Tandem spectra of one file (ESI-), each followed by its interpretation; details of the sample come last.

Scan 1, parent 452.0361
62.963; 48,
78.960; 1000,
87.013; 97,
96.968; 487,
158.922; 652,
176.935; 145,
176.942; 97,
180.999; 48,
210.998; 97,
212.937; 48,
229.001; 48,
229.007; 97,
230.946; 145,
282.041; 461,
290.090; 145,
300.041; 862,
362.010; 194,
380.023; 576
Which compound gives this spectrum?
Reads as inorganic or metal-containing ion. A better scan would help confirm this. Confidence 0.78. It comes off at 451 s.

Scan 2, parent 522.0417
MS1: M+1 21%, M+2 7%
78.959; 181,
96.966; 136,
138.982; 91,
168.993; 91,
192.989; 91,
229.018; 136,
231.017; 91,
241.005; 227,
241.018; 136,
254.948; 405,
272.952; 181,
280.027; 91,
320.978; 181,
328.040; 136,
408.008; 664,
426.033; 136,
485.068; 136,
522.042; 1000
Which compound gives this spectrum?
The ion is C15H18N5O12P2-. A better scan would help confirm this. It comes off at 451 s.

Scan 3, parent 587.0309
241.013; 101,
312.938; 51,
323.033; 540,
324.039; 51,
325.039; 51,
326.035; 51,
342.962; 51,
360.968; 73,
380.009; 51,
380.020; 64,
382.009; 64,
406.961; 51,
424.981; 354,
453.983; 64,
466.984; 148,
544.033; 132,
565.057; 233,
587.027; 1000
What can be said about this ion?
Mass differences fit C6H10O5 to 424.981. Likely Uridine diphosphate glucose, O=c1nc(O)ccn1C1OC(COP(=O)(O)OP(=O)(O)OC2OC(CO)C(O)C(O)C2O)C(O)C1O or a close isomer (C15H24N2O17P2, [M+Na-2H]-). Class: Pyrimidine nucleotides. This ion alone may not settle the call. Confidence 0.83. It comes off at 451 s.

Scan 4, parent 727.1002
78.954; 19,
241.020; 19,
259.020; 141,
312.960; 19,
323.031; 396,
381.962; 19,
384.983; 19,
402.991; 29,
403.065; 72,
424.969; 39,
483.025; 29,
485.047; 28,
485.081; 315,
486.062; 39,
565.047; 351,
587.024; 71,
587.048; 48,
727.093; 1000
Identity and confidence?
Mass differences fit C6H10O5 to 565.047. Ranked ion formulas (unconfirmed): C22H32O25P- 0.09. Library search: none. It comes off at 451 s.

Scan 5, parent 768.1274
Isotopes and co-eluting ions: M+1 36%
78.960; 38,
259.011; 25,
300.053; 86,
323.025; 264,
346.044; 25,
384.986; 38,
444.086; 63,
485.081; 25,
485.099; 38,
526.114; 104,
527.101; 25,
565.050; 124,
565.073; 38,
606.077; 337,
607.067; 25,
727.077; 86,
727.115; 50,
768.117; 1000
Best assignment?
Mass differences fit C6H10O5 to 606.077, C8H13NO5 to 565.050. Ion formula probably C23H36N3O22P2-. Confidence 0.59. It comes off at 451 s.
Chance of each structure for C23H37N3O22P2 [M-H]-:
  CC(=O)NC1C(OP(=O)(O)OP(=O)(O)OCC2OC(n3ccc(=O)[nH]c3=O)C(O)C2O)OC(CO)C(OC2OC(CO)C(O)C(O)C2O)C1O 0.14
  CC(=O)NC1C(OP(=O)(O)OP(=O)(O)OCC2OC(n3ccc(=O)[nH]c3=O)C(O)C2O)OC(CO)C(O)C1OC1OC(CO)C(O)C(O)C1O 0.03
  none of these 0.83

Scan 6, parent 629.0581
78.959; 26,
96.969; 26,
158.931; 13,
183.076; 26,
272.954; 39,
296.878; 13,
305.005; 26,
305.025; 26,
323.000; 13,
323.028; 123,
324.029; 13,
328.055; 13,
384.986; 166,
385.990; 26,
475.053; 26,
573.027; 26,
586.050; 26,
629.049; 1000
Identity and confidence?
Mass differences fit HNCO to 586.050. Ion formula probably C18H23N4O17P2-. A better scan would help confirm this. Confidence 0.72. It comes off at 452 s.
Chance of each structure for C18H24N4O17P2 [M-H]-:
  O=c1ccn(C2OC(COP(=O)(O)OP(=O)(O)OCC3OC(n4ccc(=O)[nH]c4=O)C(O)C3O)C(O)C2O)c(=O)[nH]1 0.24
  O=c1ccn(C2OC(COP(=O)(O)OC3C(O)C(CO)OC3n3ccc(=O)[nH]c3=O)C(OP(=O)(O)O)C2O)c(=O)[nH]1 0.03
  none of these 0.73

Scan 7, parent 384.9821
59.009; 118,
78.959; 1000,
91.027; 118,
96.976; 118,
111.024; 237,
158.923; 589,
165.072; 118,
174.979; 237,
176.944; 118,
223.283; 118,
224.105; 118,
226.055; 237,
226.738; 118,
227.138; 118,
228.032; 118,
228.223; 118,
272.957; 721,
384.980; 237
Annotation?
Likely formula C9H12N2O11P2 ([M-H]-, ion C9H11N2O11P2-). Confidence 0.79. It comes off at 453 s.
Chance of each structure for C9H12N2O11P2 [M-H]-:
  O=C1CC(n2ccc(=O)[nH]c2=O)OC1COP(=O)(O)OP(=O)(O)O 0.34
  O=c1ccn(C2OC(COP(=O)(O)O)C3OP(=O)(O)OC32)c(=O)[nH]1 0.08
  O=c1ccn(C2OC(COP(=O)(O)OP(=O)(O)O)=CC2O)c(=O)[nH]1 0.05
  O=C1CC(COP(=O)(O)OP(=O)(O)O)OC1n1ccc(=O)[nH]c1=O (in silico) 0.05
  none of these 0.48

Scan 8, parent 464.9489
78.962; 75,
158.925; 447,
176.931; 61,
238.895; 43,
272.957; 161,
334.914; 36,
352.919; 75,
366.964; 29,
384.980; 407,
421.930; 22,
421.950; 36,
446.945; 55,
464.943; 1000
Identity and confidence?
Reads as inorganic or metal-containing ion. Confidence 0.80. It comes off at 453 s.

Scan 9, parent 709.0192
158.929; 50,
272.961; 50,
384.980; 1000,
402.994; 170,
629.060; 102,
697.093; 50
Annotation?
Likely formula C18H25N4O20P3 ([M-H]-, ion C18H24N4O20P3-). Class: Pyrimidine nucleotides. Confidence 0.82. It comes off at 453 s.
Chance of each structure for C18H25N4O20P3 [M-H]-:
  O=c1ccn(C2OC(COP(=O)(O)OP(=O)(O)OP(=O)(O)OCC3OC(n4ccc(=O)[nH]c4=O)C(O)C3O)C(O)C2O)c(=O)[nH]1 0.28
  O=c1ccn(C2OC(COP(=O)(O)OC3C(COP(=O)(O)O)OC(n4ccc(=O)[nH]c4=O)C3O)C(OP(=O)(O)O)C2O)c(=O)[nH]1 0.15
  O=c1ccn(C2OC(COP(=O)(OCC3OC(n4ccc(=O)[nH]c4=O)C(O)C3O)OP(=O)(O)OP(=O)(O)O)C(O)C2O)c(=O)[nH]1 0.10
  O=c1ccn(C2OC(COP(=O)(O)OC3C(CO)OC(n4ccc(=O)[nH]c4=O)C3OP(=O)(O)OP(=O)(O)O)C(O)C2O)c(=O)[nH]1 0.06
  O=c1ccn(C2OC(COP(=O)(O)OP(=O)(O)OC3C(COP(=O)(O)O)OC(n4ccc(=O)[nH]c4=O)C3O)C(O)C2O)c(=O)[nH]1 (in silico) 0.04
  none of these 0.37

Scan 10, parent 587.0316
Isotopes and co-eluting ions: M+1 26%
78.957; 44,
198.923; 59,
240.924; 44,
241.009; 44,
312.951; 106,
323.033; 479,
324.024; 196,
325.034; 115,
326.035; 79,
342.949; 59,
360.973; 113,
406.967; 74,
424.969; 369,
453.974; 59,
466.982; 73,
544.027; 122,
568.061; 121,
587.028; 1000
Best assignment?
Mass differences fit HNCO to 544.027, C6H12O6 to 406.967. Likely Uridine diphosphate glucose, O=c1nc(O)ccn1C1OC(COP(=O)(O)OP(=O)(O)OC2OC(CO)C(O)C(O)C2O)C(O)C1O or a close isomer (C15H24N2O17P2, [M+Na-2H]-). Class: Pyrimidine nucleotides. This ion alone may not settle the call. Confidence 0.83. It comes off at 455 s.

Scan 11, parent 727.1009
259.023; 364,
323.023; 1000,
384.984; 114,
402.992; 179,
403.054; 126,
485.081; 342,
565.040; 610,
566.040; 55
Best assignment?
Mass differences fit C12H20O10 to 402.992. Tentatively O=c1ccn(C2OC(COP(=O)(O)OP(=O)(O)OC3OC(CO)C(OC4OC(CO)C(O)C(O)C4O)C(O)C3O)C(O)C2O)c(=O)[nH]1 or a related isomer (C21H34N2O22P2, [M-H]-). A better scan would help confirm this. Confidence 0.52. It comes off at 455 s.
Chance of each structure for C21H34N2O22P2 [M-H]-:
  O=c1ccn(C2OC(COP(=O)(O)OP(=O)(O)OC3OC(CO)C(OC4OC(CO)C(O)C(O)C4O)C(O)C3O)C(O)C2O)c(=O)[nH]1 0.28
  O=c1ccn(C2OC(COP(=O)(OC3OC(CO)C(O)C(O)C3O)OP(=O)(O)OC3OC(CO)C(O)C(O)C3O)C(O)C2O)c(=O)[nH]1 (in silico) 0.03
  O=c1nc(OC2OC(CO)C(O)C(O)C2O)ccn1C1OC(COP(=O)(O)OP(=O)(O)OC2OC(CO)C(O)C(O)C2O)C(O)C1O (in silico) 0.03
  none of these 0.66

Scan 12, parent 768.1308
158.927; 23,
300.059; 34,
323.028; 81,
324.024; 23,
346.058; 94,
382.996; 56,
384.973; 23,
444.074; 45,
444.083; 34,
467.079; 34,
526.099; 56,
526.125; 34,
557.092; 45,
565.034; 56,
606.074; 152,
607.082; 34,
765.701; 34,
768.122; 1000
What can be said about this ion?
Mass differences fit C6H10O5 to 606.074. Likely formula C23H37N3O22P2 ([M-H]-, ion C23H36N3O22P2-). A better scan would help confirm this. Confidence 0.79. It comes off at 456 s.
Chance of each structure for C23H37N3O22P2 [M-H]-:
  CC(=O)NC1C(OP(=O)(O)OP(=O)(O)OCC2OC(n3ccc(=O)[nH]c3=O)C(O)C2O)OC(CO)C(O)C1OC1OC(CO)C(O)C(O)C1O 0.25
  CC(=O)NC1C(OP(=O)(O)OP(=O)(O)OCC2OC(n3ccc(=O)[nH]c3=O)C(O)C2O)OC(CO)C(OC2OC(CO)C(O)C(O)C2O)C1O 0.13
  none of these 0.62

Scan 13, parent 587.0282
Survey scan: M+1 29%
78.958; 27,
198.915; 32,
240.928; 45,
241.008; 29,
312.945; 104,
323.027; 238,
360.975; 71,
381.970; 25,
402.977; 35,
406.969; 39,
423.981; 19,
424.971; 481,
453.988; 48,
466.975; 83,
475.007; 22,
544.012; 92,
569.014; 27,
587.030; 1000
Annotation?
Likely Uridine diphosphate glucose, O=c1nc(O)ccn1C1OC(COP(=O)(O)OP(=O)(O)OC2OC(CO)C(O)C(O)C2O)C(O)C1O or a close isomer (C15H24N2O17P2, [M+Na-2H]-). Class: Pyrimidine nucleotides. This ion alone may not settle the call. Confidence 0.83. It comes off at 457 s.

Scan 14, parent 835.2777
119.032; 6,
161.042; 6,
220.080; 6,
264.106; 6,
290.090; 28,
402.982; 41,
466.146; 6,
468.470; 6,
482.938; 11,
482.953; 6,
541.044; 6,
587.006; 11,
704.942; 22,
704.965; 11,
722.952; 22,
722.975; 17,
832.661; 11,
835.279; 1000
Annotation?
Ion formula probably C31H51N2O24-. A better scan would help confirm this. It comes off at 457 s.

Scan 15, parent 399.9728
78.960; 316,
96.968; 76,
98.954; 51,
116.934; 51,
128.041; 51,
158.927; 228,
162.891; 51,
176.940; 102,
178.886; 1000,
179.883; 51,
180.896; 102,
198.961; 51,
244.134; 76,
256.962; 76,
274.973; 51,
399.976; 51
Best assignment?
Reads as inorganic or metal-containing ion. Confidence 0.65. It comes off at 458 s.

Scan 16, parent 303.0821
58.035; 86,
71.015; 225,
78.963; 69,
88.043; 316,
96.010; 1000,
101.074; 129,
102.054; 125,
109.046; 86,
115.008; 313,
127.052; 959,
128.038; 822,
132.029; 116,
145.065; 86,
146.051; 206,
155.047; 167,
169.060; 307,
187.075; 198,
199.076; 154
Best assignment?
Likely spaglumic acid, CC(=O)NC(CC(=O)O)C(=O)NC(CCC(=O)O)C(=O)O or a close isomer (C11H16N2O8, [M-H]-). Class: Carboxylic acids and derivatives. A better scan would help confirm this. Confidence 0.83. It comes off at 458 s.
Chance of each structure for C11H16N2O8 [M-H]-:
  spaglumic acid, CC(=O)NC(CC(=O)O)C(=O)NC(CCC(=O)O)C(=O)O 0.83
  CC(=O)NC(CC(=O)NC(CCC(=O)O)C(=O)O)C(=O)O 0.03
  none of these 0.14

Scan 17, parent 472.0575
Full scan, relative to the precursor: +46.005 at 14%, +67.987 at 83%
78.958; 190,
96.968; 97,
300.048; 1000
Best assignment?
Ranked ion formulas (unconfirmed): C18H20NO10P2- 0.14. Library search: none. It comes off at 458 s.

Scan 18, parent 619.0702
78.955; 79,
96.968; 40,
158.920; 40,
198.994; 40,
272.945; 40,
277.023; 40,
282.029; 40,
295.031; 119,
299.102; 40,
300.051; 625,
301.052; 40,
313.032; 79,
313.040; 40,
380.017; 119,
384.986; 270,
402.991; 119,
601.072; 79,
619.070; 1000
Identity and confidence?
Likely formula C17H26N4O17P2 ([M-H]-, ion C17H25N4O17P2-). Confidence 0.77. It comes off at 458 s.
Chance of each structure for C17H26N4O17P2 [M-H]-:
  CC(=O)NC1C(OP(=O)(O)OP(=O)(O)OCC2OC(n3ccc(=O)[nH]c3=O)C(O)C2O)OC(C(=O)O)C(O)C1N 0.44
  CC(=O)NC1C(OP(=O)(O)OP(=O)(O)OCC2OC(n3ccc(=O)[nH]c3=O)C(O)C2O)OC(C(N)=O)C(O)C1O 0.18
  O=c1[nH]cnc2c1ncn2C1OC(COP(=O)(O)OP(=O)(O)OC2OC(C(O)CO)C(O)C(O)C2O)C(O)C1O 0.03
  none of these 0.35

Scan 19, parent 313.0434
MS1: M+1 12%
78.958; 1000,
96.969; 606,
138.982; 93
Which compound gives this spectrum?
[M-H]- of C8H15N2O9P; best candidate, uncertain: Phosphoribosyl-N-formylglycineamide, O=CNCC(=O)NC1OC(COP(=O)(O)O)C(O)C1O. Confidence 0.67. It comes off at 459 s.
Chance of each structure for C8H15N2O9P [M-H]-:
  Phosphoribosyl-N-formylglycineamide, O=CNCC(=O)NC1OC(COP(=O)(O)O)C(O)C1O 0.67
  O=CNCC(=O)NC1OCC(O)C(O)C1OP(=O)(O)O 0.03
  none of these 0.30

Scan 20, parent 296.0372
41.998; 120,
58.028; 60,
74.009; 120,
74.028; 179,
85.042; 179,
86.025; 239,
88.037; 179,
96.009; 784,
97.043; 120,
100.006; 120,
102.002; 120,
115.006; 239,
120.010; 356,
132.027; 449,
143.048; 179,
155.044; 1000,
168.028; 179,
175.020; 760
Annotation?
The ion is C8H14N3O5S2-. A better scan would help confirm this. It comes off at 460 s.

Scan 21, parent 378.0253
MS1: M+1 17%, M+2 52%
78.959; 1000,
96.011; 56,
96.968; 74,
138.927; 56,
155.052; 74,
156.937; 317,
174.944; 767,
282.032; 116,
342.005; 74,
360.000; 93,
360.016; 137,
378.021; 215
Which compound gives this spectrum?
Reads as inorganic or metal-containing ion. Confidence 0.80. It comes off at 460 s.

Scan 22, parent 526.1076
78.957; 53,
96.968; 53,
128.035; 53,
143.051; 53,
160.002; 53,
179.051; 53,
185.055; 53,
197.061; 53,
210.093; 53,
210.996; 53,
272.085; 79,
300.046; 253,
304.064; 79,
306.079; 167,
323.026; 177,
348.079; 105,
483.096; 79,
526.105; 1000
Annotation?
Mass differences fit C8H13NO5 to 323.026. Ion formula probably C18H21N7O10P-. This ion alone may not settle the call. Confidence 0.60. It comes off at 460 s.

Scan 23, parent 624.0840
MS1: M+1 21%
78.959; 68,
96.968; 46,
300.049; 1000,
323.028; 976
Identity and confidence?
Ranked ion formulas (unconfirmed): C17H28N3O18P2- 0.87. Top candidate: [M-H]- of C17H29N3O18P2. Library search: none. It comes off at 461 s.

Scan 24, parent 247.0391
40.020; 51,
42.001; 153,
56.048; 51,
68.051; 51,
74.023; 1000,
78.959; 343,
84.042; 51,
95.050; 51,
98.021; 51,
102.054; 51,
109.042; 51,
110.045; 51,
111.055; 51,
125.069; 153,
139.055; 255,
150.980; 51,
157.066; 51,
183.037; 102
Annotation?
The ion is C8H11N2O5S-. This ion alone may not settle the call. It comes off at 461 s.

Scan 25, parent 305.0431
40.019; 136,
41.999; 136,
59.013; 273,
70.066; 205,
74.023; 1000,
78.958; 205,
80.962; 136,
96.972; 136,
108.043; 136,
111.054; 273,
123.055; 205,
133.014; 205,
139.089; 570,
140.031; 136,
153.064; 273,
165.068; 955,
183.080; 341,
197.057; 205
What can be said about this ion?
Ion formula probably C10H13N2O7S-. It comes off at 461 s.

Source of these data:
Organism or sample type: Homo sapiens
Mass spectrometer: ABI Sciex 6600 TripleTOF
Material: Cultured cells
Genotype: wild type
Strain: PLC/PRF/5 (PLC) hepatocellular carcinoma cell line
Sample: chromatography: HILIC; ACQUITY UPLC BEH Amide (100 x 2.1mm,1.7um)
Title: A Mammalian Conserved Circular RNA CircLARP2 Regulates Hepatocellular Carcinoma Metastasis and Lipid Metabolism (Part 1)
